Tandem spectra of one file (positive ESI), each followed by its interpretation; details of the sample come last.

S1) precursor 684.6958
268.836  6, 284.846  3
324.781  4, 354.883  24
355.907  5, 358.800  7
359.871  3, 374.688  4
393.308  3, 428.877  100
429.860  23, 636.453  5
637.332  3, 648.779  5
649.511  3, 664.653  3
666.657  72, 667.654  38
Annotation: Likely inorganic or metal-containing ion. It comes off at 17.2 min.

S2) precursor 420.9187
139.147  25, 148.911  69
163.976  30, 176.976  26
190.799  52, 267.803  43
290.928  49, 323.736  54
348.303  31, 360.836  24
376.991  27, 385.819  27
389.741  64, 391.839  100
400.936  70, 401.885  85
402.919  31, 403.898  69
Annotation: Likely inorganic or metal-containing ion. It comes off at 2.9 min.

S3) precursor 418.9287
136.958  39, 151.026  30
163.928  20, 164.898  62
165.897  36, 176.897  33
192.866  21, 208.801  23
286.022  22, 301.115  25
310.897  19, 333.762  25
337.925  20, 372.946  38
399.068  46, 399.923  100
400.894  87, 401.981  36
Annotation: Likely inorganic or metal-containing ion. It comes off at 3.3 min.

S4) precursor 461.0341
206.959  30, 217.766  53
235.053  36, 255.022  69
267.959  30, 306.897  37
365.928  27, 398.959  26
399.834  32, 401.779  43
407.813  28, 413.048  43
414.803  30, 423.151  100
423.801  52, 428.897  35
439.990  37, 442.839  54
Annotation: Likely inorganic or metal-containing ion. It comes off at 2.8 min.

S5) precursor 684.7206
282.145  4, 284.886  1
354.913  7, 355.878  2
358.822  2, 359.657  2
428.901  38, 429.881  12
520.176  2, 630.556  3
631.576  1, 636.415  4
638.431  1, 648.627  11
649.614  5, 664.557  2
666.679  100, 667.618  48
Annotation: Likely inorganic or metal-containing ion. It comes off at 17.4 min.

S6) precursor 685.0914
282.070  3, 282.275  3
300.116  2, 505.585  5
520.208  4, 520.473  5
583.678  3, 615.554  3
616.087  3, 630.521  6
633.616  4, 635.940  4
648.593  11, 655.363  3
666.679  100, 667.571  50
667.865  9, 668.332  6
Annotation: Likely inorganic or metal-containing ion. It comes off at 17.9 min.

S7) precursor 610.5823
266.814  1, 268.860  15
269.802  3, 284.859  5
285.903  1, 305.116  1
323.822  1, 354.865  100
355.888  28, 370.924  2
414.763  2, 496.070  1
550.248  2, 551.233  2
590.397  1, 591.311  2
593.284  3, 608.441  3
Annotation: Likely inorganic or metal-containing ion. It comes off at 14.2 min.

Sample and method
Organism: Fungi
Acquired on: amaZon X
Preparation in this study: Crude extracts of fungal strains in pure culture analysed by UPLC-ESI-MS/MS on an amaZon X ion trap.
Run details: setting: root endosphere isolate; material: crude extract of pure fungal culture; method: UPLC-ESI-MS/MS, amaZon X
Study: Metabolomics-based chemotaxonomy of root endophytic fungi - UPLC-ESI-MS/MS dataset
Keywords: Endophytes, Fungi
